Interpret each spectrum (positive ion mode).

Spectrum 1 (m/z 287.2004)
Very strong, > 60 %: 287.2001 [C19H27O2+ precursor]
Strong, 25–60 %: 85.0650 [C5H9O+] / 227.1433 [C16H19O+]
Medium, 5–25 %: 71.0495 [C4H7O+] / 81.0701 [C6H9+] / 95.0856 [C7H11+] / 107.0857 [C8H11+] / 109.1014 [C8H13+] / 119.0856 [C9H11+] / 133.1013 [C10H13+] / 147.1166 [C11H15+] / 159.1168 [C12H15+] / 171.1171 [C13H15+] / 185.1327 [C14H17+] / 199.1479 [C15H19+] / 213.1280 [C15H17O+] / 241.1959 [C18H25+] / 269.1907 [C19H25O+]
Identity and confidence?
The ion is C19H27O2+. This scan alone may not settle the call. Observed at 4.1 min.

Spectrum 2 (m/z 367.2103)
Very strong, > 60 %: 367.2098 [C20H31O6+ precursor]
Medium, 5–25 %: 121.0649 [C8H9O+] / 245.1532 [C16H21O2+] / 285.1848 [C19H25O2+] / 291.1590 [C17H23O4+] / 303.1950 [C19H27O3+] / 331.1905 [C20H27O4+] / 335.0915 / 349.2006 [C20H29O5+]
Weak, ≤ 5 %: 95.0857 [C7H11+] / 107.0856 [C8H11+] / 133.1013 [C10H13+] / 145.1014 [C11H13+] / 147.1174 [C11H15+] / 227.1435 / 269.1898 [C19H25O+] / 287.1653 [C18H23O3+] / 315.1943
Best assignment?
Tentative composition C20H31O6+. Observed at 3.1 min.

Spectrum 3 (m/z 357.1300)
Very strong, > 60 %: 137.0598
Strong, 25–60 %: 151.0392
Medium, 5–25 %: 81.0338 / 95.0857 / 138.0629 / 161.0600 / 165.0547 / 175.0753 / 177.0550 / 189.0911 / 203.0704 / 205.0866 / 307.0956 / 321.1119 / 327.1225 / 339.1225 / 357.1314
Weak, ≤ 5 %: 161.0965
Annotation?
Tentative formulas, best first: C13H26O9P+, score 0.75; C18H22NaO6+, score 0.12. If right, neutral C13H25O9P, [M+H]+. If C13H26O9P+: assigned ions: 339.1225 C13H24O8P+, 327.1225 C12H24O8P+, 321.1119 C13H22O7P+, 307.0956 C12H20O7P+, 205.0866 C12H13O3+, 203.0704 C12H11O3+, 189.0911 C12H13O2+, 177.0550 C10H9O3+, 175.0753 C11H11O2+, 165.0547 C9H9O3+, 161.0965 C11H13O+, 161.0600 C10H9O2+, 151.0392 C8H7O3+, 137.0598 C8H9O2+, 95.0857 C7H11+, 81.0338 C5H5O+. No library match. Observed at 2.9 min.

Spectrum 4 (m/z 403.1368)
Very strong, > 60 %: 206.0552 [C9H11NaO4+•] / 403.1367 [C19H24NaO8+ precursor]
Medium, 5–25 %: 207.0598
Weak, ≤ 5 %: 137.0598 / 167.0703 / 191.0314 [C8H8NaO4+] / 219.0632
Which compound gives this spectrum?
[M+Na]+ of C19H24O8; best candidate, uncertain: COc1cc(C(O)C(CO)Oc2c(OC)cc(CO)cc2OC)ccc1O. Likely class: Dibenzylbutane lignans. Observed at 2.4 min.
Possible structures for C19H24O8 [M+Na]+ (probability): COc1cc(C(O)C(CO)Oc2c(OC)cc(CO)cc2OC)ccc1O, p=0.57; something else, p=0.43

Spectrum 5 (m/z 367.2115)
Very strong, > 60 %: 367.2102 [C20H31O6+ precursor]
Medium, 5–25 %: 59.0497 [C3H7O+] / 121.0651 [C8H9O+] / 267.1745 [C19H23O+] / 269.1899 [C19H25O+] / 285.1841 [C19H25O2+] / 303.1950 [C19H27O3+] / 315.1951 / 331.1906 [C20H27O4+] / 333.2061 / 349.2010 [C20H29O5+]
Weak, ≤ 5 %: 107.0856 [C8H11+] / 147.0805 [C10H11O+] / 151.1121 [C10H15O+] / 227.1436 / 229.1586 [C16H21O+] / 287.2009 [C19H27O2+] / 291.1589 [C17H23O4+]
What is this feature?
C20H31O6+; most likely C20H30O6 as [M+H]+. No structure assigned. Observed at 3.3 min.

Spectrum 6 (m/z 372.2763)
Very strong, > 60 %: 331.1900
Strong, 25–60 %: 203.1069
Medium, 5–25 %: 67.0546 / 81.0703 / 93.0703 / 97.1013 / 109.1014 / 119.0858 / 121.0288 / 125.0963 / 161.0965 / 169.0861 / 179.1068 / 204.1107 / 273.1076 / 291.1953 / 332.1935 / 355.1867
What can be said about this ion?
Low-mass fragments fit 119.0858 C9H11+, 109.1014 C8H13+, 97.1013 C7H13+, 93.0703 C7H9+, 81.0703 C6H9+, 67.0546 C5H7+. Formula: undetermined. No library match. Observed at 4.0 min.

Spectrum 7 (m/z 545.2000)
Very strong, > 60 %: 545.1994 [C26H34NaO11+ precursor]
Medium, 5–25 %: 137.0599 [C8H9O2+]
Weak, ≤ 5 %: 59.0509 / 83.0931 / 148.8857 / 151.0389 [C8H7O3+] / 177.0544 [C10H9O3+]
Annotation?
Tentative composition C26H34NaO11+. Observed at 2.4 min.

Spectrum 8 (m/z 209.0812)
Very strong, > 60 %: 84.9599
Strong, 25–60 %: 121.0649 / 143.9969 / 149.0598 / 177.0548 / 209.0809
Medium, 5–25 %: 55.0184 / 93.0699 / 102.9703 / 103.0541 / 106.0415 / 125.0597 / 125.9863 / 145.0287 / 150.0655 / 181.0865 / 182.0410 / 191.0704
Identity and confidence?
The ion is C11H13O4+. Observed at 2.5 min.

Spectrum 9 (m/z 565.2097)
Very strong, > 60 %: 153.0549 [C8H9O3+] / 323.0915 [C19H15O5+] / 355.1184 [C20H19O6+]
Medium, 5–25 %: 55.0184 [C3H3O+] / 111.0443 [C6H7O2+] / 119.0495 [C8H7O+] / 121.0286 [C7H5O2+] / 125.0599 [C7H9O2+] / 137.0597 [C8H9O2+] / 147.0442 [C9H7O2+] / 167.0705 [C9H11O3+] / 179.0701 [C10H11O3+] / 245.0813 [C14H13O4+] / 252.0782 / 267.1018 [C17H15O3+] / 295.0963 [C18H15O4+] / 324.0956 / 356.1218
Best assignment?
Tentative composition C31H33O10+. Observed at 3.5 min.

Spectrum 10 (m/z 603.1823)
Very strong, > 60 %: 193.0863 [C11H13O3+] / 406.1029 / 603.1860 [C31H32NaO11+ precursor]
Strong, 25–60 %: 131.0495 [C9H7O+] / 407.1064
Medium, 5–25 %: 121.0650 [C8H9O+] / 123.0440 [C7H7O2+] / 133.0645 [C9H9O+] / 133.1013 [C10H13+] / 161.0600 [C10H9O2+] / 167.0707 [C9H11O3+] / 171.1001 [C7H16NaO3+] / 203.0331 [C11H7O4+] / 386.0155
Weak, ≤ 5 %: 55.9679 / 91.0544 [C7H7+] / 107.0492 [C7H7O+]
Which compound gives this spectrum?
C31H32NaO11+; most likely C31H32O11 as [M+Na]+. No structure assigned. Likely class: 2-arylbenzofuran flavonoids. This scan alone may not settle the call. Observed at 3.9 min.
Possible structures for C31H32O11 [M+Na]+ (probability): COc1cc(C(=O)C(CO)Oc2c(OC)cc(C3Oc4c(OC)cc(C=CC=O)cc4C3CO)cc2OC)ccc1O (in silico), p=0.13; something else, p=0.87

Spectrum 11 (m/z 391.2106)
Very strong, > 60 %: 149.0236 [C8H5O3+] / 391.2106 [C20H32NaO6+ precursor]
Medium, 5–25 %: 57.0704 [C4H9+] / 71.0860 [C5H11+] / 167.0342 [C8H7O4+]
Weak, ≤ 5 %: 81.0703 / 88.0759 / 95.0858 [C7H11+] / 121.0284 [C7H5O2+] / 121.0648 [C8H9O+] / 137.0597 [C8H9O2+] / 150.0270 / 151.0394 [C8H7O3+] / 151.0755 [C9H11O2+] / 167.0697 / 169.0866 / 357.2292 / 373.2005
Annotation?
Tentative composition C20H32NaO6+. Observed at 3.7 min.

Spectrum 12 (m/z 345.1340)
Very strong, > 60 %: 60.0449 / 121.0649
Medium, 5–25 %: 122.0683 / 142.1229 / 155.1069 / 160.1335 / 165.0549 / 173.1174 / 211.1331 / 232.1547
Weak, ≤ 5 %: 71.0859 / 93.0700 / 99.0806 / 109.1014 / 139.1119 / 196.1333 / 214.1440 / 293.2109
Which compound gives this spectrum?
Tentative composition C19H21O6+. Much of the strong signal is not assigned to this ion. Observed at 3.2 min.

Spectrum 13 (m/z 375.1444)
Very strong, > 60 %: 179.0705 [C10H11O3+]
Strong, 25–60 %: 147.0442 [C9H7O2+] / 161.0599 [C10H9O2+]
Medium, 5–25 %: 55.0184 [C3H3O+] / 119.0493 [C8H7O+] / 133.0649 [C9H9O+] / 137.0599 [C8H9O2+] / 180.0739
Weak, ≤ 5 %: 105.0700 [C8H9+] / 148.0477 / 151.0756 / 162.0641 / 165.0555 / 167.0701 / 177.0548 / 203.0706 [C12H11O3+] / 215.0706 / 307.0953
Annotation?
C20H23O7+; most likely C20H22O7 as [M+H]+. No structure assigned. Observed at 2.7 min.
Possible structures for C20H22O7 [M+H]+ (probability): Erythro-Guaiacylglycerol-beta-coniferyl aldehyde ether, COc1cc(C(O)C(CO)Oc2ccc(C=CC=O)cc2OC)ccc1O, p=0.21; COc1cc(C(O)C(O)COc2ccc(C=CC=O)cc2OC)ccc1O, p=0.12; something else, p=0.67

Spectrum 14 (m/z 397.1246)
Very strong, > 60 %: 397.1264 [C20H22NaO7+ precursor]
Medium, 5–25 %: 137.0598 [C8H9O2+]
Weak, ≤ 5 %: 77.0046 / 81.0699 [C6H9+] / 121.0646 [C8H9O+] / 147.0435 [C9H7O2+] / 161.0599 [C10H9O2+] / 163.8759 / 175.0366 [C8H8NaO3+] / 213.0921 [C14H13O2+] / 223.0608 [C11H11O5+] / 226.1467 / 230.0546 [C11H11NaO4+•] / 237.0297 / 273.1117 / 379.1721
Best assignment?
C20H22NaO7+; most likely C20H22O7 as [M+Na]+. No structure assigned. This scan alone may not settle the call. Observed at 2.6 min.
Possible structures for C20H22O7 [M+Na]+ (probability): Nortrachelogenin, COc1cc(CC2COC(=O)C2(O)Cc2ccc(O)c(OC)c2)ccc1O, p=0.24; COc1ccc(CC2COc3c(OC)c(O)c(C)c(OC)c3C2=O)c(O)c1, p=0.07; something else, p=0.69

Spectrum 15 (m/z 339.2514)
Very strong, > 60 %: 339.2510 [C20H35O4+ precursor]
Medium, 5–25 %: 81.0700 [C6H9+] / 85.0650 [C5H9O+] / 93.0701 [C7H9+] / 95.0858 [C7H11+] / 107.0857 [C8H11+] / 137.0597 [C8H9O2+] / 167.1068 [C10H15O2+] / 251.1795 [C19H23+] / 299.1631 / 305.1734
Weak, ≤ 5 %: 69.0702 [C5H9+] / 91.0542 [C7H7+] / 99.0804 [C6H11O+] / 109.0649 [C7H9O+] / 123.0803 [C8H11O+] / 303.1949 / 307.0946
What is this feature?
Tentative composition C20H35O4+. Observed at 3.9 min.

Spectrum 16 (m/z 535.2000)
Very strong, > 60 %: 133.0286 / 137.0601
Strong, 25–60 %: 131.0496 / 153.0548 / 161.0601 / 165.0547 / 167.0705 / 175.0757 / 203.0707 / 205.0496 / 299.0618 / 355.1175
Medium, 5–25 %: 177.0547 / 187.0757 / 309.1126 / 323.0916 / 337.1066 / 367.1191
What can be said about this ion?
Formula: undetermined. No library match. Observed at 3.5 min.

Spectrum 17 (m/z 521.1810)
Very strong, > 60 %: 121.0286 [C7H5O2+] / 383.1496 [C22H23O6+]
Strong, 25–60 %: 384.1529
Medium, 5–25 %: 107.0492 [C7H7O+] / 137.0599 [C8H9O2+] / 167.0704 [C9H11O3+] / 201.0911 [C13H13O2+] / 229.0863 [C14H13O3+] / 231.1017 [C14H15O3+] / 263.1073 [C18H15O2+] / 291.1013 [C19H15O3+] / 308.1038 / 319.0970 [C20H15O4+] / 323.1280 [C20H19O4+] / 351.1231 [C21H19O5+] / 352.1259 / 353.1035 [C20H17O6+] / 368.1261 [C21H20O6+•]
Annotation?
C29H29O9+; most likely C29H28O9 as [M+H]+. No structure assigned. Observed at 3.6 min.

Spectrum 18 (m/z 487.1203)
Very strong, > 60 %: 487.1200 [C22H24NaO11+ precursor]
Strong, 25–60 %: 325.0677 [C16H14NaO6+]
Medium, 5–25 %: 137.0596 [C8H9O2+] / 185.0421 [C6H10NaO5+] / 351.0680 [C14H16NaO9+]
Weak, ≤ 5 %: 61.0817 / 85.0283 [C4H5O2+] / 107.0488 [C7H7O+] / 123.0198 / 140.0683 / 149.0593 [C9H9O2+] / 151.0387 [C8H7O3+] / 163.0389 [C9H7O3+] / 177.0542 [C10H9O3+] / 270.9495 / 326.0710 / 352.0702
What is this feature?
Tentatively COc1cc(OC2OC(CO)C(O)C(O)C2O)c2c(c1)OC(c1ccc(O)cc1)C(O)C2=O or a related isomer (C22H24O11, [M+Na]+). Likely class: Flavonoids. Observed at 2.6 min.

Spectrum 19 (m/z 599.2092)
Very strong, > 60 %: 205.0473 [C9H10NaO4+] / 249.1124 [C14H17O4+]
Strong, 25–60 %: 219.0635 [C10H12NaO4+]
Medium, 5–25 %: 85.0283 [C4H5O2+] / 137.0599 [C8H9O2+] / 206.0510 / 599.2090 [C29H36NaO12+ precursor]
Weak, ≤ 5 %: 68.9446 / 71.0621 / 71.1001 / 127.0393 / 147.0433 / 161.0599 / 167.0702 [C9H11O3+] / 187.0756 / 193.0859 / 233.0812
What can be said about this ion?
C29H36NaO12+; most likely C29H36O12 as [M+Na]+. No structure assigned. Observed at 2.4 min.

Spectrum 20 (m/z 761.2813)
Very strong, > 60 %: 137.0601 [C8H9O2+] / 153.0549 [C8H9O3+] / 167.0706 [C9H11O3+] / 323.0911 [C19H15O5+] / 355.1179 [C20H19O6+]
Strong, 25–60 %: 121.0286 [C7H5O2+] / 151.0390 [C8H7O3+] / 181.0497 [C9H9O4+] / 191.0704 [C11H11O3+] / 295.0963 [C18H15O4+] / 327.1236 [C19H19O5+] / 356.1235
Medium, 5–25 %: 131.0493 [C9H7O+] / 177.0546 [C10H9O3+] / 307.0955 [C19H15O4+] / 309.1103 / 324.0956 / 357.1327 [C20H21O6+]
Annotation?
C41H45O14+; most likely C41H44O14 as [M+H]+. No structure assigned. Observed at 3.8 min.

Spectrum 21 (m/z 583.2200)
Very strong, > 60 %: 153.0548 [C8H9O3+]
Strong, 25–60 %: 151.0392 [C8H7O3+] / 325.1069 [C19H17O5+] / 357.1339 [C20H21O6+]
Medium, 5–25 %: 111.0443 [C6H7O2+] / 121.0285 [C7H5O2+] / 125.0597 [C7H9O2+] / 137.0598 [C8H9O2+] / 154.0584 / 161.0599 [C10H9O2+] / 167.0704 [C9H11O3+] / 175.0755 [C11H11O2+] / 247.0967 [C14H15O4+] / 297.1122 [C18H17O4+] / 307.0963 [C19H15O4+] / 326.1111 / 339.1230 [C20H19O5+] / 358.1379
Best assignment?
Tentative composition C31H35O11+. Observed at 3.4 min.

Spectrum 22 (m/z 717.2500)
Very strong, > 60 %: 175.0368 [C8H8NaO3+]
Strong, 25–60 %: 137.0598 [C8H9O2+] / 717.2504 [C37H42NaO13+ precursor]
Medium, 5–25 %: 147.0441 [C9H7O2+] / 151.0391 [C8H7O3+] / 161.0607 [C10H9O2+] / 165.0550 [C9H9O3+] / 189.0522 [C9H10NaO3+] / 205.0475 [C9H10NaO4+] / 397.1235
Weak, ≤ 5 %: 121.0655 [C8H9O+] / 131.0495 [C9H7O+] / 175.0771 / 189.0919 [C12H13O2+] / 529.1993 [C35H29O5+] / 564.5284 / 638.2744 / 675.6662
What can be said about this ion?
Tentative composition C37H42NaO13+. This ion alone may not settle the call. Observed at 2.7 min.

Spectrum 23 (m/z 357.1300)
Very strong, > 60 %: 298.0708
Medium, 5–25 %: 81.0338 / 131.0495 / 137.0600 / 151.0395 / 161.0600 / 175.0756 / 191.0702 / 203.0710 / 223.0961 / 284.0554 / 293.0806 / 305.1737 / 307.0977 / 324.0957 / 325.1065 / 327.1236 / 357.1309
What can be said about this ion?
Low-mass fragments fit 81.0338 C5H5O+. Formula: undetermined. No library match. Observed at 3.3 min.

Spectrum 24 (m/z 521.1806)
Very strong, > 60 %: 121.0286 [C7H5O2+] / 383.1495 [C22H23O6+]
Medium, 5–25 %: 107.0493 [C7H7O+] / 137.0599 [C8H9O2+] / 167.0705 [C9H11O3+] / 201.0912 [C13H13O2+] / 229.0864 [C14H13O3+] / 231.1018 [C14H15O3+] / 263.1064 [C18H15O2+] / 291.1012 [C19H15O3+] / 308.1033 / 319.0967 [C20H15O4+] / 323.1275 [C20H19O4+] / 337.1064 [C20H17O5+] / 351.1230 [C21H19O5+] / 353.1012 [C20H17O6+] / 368.1259 [C21H20O6+•] / 384.1530
Best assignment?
C29H29O9+; most likely C29H28O9 as [M+H]+. No structure assigned. Observed at 3.5 min.

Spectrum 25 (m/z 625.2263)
Very strong, > 60 %: 189.0523 [C9H10NaO3+] / 205.0473 [C9H10NaO4+] / 625.2256 [C31H38NaO12+ precursor]
Medium, 5–25 %: 147.0443 [C9H7O2+] / 163.0392 [C9H7O3+] / 167.0705 [C9H11O3+] / 175.0368 [C8H8NaO3+] / 190.0562 / 206.0506 / 232.0704 / 428.1445 / 429.1498 [C21H26NaO8+]
Weak, ≤ 5 %: 121.0648 / 165.0552 / 219.0627 / 385.1265 / 413.1198 / 415.1392
What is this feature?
C31H38NaO12+; most likely C31H38O12 as [M+Na]+. No structure assigned. This scan alone may not settle the call. Observed at 2.8 min.

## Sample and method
Instrument: Q Exactive
Preparation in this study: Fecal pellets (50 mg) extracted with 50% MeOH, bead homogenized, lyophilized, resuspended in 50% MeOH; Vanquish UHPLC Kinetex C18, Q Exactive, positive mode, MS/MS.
Run type: medium control
Material: bedding
Project: ONR RatStudy
